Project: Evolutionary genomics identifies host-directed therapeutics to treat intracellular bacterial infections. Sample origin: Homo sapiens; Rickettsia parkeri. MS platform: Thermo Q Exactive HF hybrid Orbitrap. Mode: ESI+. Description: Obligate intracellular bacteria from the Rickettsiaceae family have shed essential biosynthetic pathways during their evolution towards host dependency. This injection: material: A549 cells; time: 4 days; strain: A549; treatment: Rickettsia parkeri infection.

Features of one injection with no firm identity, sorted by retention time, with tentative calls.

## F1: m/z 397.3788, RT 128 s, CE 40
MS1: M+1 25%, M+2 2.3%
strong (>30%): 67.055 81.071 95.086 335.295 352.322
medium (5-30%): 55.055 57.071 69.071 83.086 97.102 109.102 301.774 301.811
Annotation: Ion formula probably C24H49N2O2+.

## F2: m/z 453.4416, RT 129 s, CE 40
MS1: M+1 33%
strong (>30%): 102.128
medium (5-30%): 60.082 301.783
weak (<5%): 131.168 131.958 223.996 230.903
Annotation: Candidate ion formulas, none certain: C28H57N2O2+ (43% of fragment height). By mass alone: 102.128 C6H16N+.

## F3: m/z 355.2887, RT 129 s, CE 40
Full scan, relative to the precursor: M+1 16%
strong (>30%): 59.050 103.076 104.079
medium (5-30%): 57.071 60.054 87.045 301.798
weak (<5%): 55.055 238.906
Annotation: Likely formula C17H36O6 ([M+NH4]+, ion C17H40NO6+). What was isolated is the M+1 isotope of that ion.

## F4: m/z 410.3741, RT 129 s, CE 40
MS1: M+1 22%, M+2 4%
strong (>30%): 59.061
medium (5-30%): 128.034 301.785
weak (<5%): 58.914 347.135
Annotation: Candidate ion formulas, none certain: C24H48N3O2+ (51% of fragment height). By mass alone: 59.061 C2H7N2+.

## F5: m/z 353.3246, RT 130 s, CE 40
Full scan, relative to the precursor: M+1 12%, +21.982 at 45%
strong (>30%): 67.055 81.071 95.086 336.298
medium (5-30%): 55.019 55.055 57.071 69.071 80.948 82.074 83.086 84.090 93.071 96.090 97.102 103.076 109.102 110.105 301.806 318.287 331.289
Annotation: Composition C22H42NO2+; not identified further. What was isolated is the M+1 isotope of that ion.

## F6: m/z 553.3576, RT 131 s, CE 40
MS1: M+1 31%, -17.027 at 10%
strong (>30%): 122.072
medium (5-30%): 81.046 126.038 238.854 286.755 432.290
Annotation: By mass alone: 122.072 C6H8N3+, 81.046 C4H5N2+.

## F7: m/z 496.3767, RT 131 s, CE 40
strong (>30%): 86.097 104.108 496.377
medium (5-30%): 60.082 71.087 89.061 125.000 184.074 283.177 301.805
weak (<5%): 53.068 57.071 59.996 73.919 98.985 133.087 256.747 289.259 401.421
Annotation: Tentatively the lipid LPC O-17:0 (C25H54NO6P, [M+H]+). The spectrum may be mixed.
Annotated peaks: 57.071 C4H9+; 60.082 C3H10N+; 71.087 C5H11+; 86.097 C5H12N+; 104.108 C5H14NO+; 125.000 C2H6O4P+; 184.074 C5H15NO4P+; 496.377 C25H55NO6P+ precursor

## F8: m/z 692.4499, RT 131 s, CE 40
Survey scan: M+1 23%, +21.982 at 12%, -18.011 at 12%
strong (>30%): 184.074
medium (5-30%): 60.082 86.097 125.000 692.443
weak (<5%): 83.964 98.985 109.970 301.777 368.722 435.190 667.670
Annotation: Ion formula probably C35H67NO10P+.
Annotated peaks: 60.082 C3H10N+; 86.097 C5H12N+; 125.000 C2H6O4P+; 184.074 C5H15NO4P+

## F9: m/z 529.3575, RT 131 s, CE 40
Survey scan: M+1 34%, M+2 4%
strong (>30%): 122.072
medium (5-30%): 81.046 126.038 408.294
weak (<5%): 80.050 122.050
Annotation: Likely formula C30H49N4O2S ([M]+, ion C30H49N4O2S+). Class: Diazines.
Annotated peaks: 81.046 C4H5N2+; 122.072 C6H8N3+; 126.038 C6H8NS+; 408.294 C27H38NO2+
Candidates for C30H49N4O2S [M]+, with the chance of each: CCCCCCCCC=CCCCCCCCC(=O)OCCc1sc[n+](Cc2cnc(C)nc2N)c1C (in silico), p=0.14; other, p=0.86

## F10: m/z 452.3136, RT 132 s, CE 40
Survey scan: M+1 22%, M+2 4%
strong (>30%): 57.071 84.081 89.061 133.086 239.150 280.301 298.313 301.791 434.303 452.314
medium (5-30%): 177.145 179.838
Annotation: By mass alone: 133.086 C6H13O3+, 89.061 C4H9O2+, 84.081 C5H10N+. Often a marker: 133.086 (polyethylene glycol unit), 89.061 (polyethylene glycol unit), 84.081 (lysine or pipecolate immonium); isomers are possible.

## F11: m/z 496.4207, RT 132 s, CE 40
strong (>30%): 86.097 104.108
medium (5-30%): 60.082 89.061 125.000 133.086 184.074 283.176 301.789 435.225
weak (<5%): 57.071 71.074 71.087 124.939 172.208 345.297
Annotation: Ion formula probably C26H58NO7+. This scan alone may not settle the call. The spectrum may be mixed.
Annotated peaks: 57.071 C4H9+; 71.087 C5H11+; 283.176 C12H27O7+

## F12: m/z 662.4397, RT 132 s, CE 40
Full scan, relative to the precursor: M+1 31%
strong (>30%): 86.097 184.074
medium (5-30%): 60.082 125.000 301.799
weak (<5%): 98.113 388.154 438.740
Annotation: Likely the lipid PS O-28:2 (C34H64NO9P, [M+H]+).
Annotated peaks: 60.082 C3H10N+; 86.097 C5H12N+; 125.000 C2H6O4P+; 184.074 C5H15NO4P+

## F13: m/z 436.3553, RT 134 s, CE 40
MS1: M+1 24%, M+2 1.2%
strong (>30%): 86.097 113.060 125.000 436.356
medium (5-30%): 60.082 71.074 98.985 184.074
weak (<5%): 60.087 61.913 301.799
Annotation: Tentatively 2-[hydroxy(octadecoxy)phosphoryl]oxyethyl-trimethylazanium, CCCCCCCCCCCCCCCCCCOP(=O)([O-])OCC[N+](C)(C)C or a related isomer (C23H50NO4P, [M+H]+).
Annotated peaks: 60.082 C3H10N+; 86.097 C5H12N+; 98.985 H4O4P+; 125.000 C2H6O4P+; 184.074 C5H15NO4P+; 436.356 C23H51NO4P+ precursor
Candidates, with the chance of each: 2-[hydroxy(octadecoxy)phosphoryl]oxyethyl-trimethylazanium, CCCCCCCCCCCCCCCCCCOP(=O)([O-])OCC[N+](C)(C)C as [M+H]+, p=0.69; CCCCCCCCCCCCCCCCC(C)OP(=O)(O)OCC[N+](C)(C)C as [M+H]+, p=0.03; other, p=0.28

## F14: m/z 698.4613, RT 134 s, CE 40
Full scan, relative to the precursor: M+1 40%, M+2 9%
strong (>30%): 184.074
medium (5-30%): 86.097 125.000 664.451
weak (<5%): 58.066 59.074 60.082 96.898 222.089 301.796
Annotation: Candidate ion formulas, none certain: C39H65NNaO8+ (59% of fragment height). By mass alone: 86.097 C5H12N+.

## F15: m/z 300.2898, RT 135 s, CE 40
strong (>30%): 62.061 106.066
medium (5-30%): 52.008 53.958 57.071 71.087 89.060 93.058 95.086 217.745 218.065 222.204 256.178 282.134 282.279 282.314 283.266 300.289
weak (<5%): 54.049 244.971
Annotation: Composition C18H38NO2+; not identified further. The spectrum may be mixed.

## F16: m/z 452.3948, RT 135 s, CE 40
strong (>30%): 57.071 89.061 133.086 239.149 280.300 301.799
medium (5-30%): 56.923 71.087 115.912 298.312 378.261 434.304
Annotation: Tentatively CCCCCCCCCCCCCCOCCOCCOCCOCCOCCO or a related isomer (C24H50O6, [M+NH4]+). The spectrum may be mixed.

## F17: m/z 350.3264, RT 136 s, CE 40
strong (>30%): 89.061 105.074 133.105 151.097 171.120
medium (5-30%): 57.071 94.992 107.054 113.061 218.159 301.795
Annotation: Composition C19H44NO4+; not identified further. This scan alone may not settle the call. Some main peaks are unassigned, so the spectrum may be mixed. The spectrum may be mixed.

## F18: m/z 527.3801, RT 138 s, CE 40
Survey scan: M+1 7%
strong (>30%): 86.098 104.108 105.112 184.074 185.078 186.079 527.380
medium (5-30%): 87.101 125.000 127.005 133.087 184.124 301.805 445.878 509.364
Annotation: By mass alone: 133.087 C6H13O3+, 104.108 C5H14NO+. Often a marker: 104.108 (choline); isomers are possible.

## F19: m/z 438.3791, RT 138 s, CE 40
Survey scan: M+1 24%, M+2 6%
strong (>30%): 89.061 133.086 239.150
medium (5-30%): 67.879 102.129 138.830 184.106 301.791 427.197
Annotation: Likely formula C23H48O6 ([M+NH4]+, ion C23H52NO6+).
Candidates for C23H48O6 [M+NH4]+, with the chance of each: 2-[2-[2-[2-(2-tridecoxyethoxy)ethoxy]ethoxy]ethoxy]ethanol, CCCCCCCCCCCCCOCCOCCOCCOCCOCCO, p=0.13; CCCCCCCCCCCC(C)OCCOCCOCCOCCOCCO (in silico), p=0.08; CCCCCCCC(CCCCC)OCCOCCOCCOCCOCCO, p=0.03; other, p=0.76
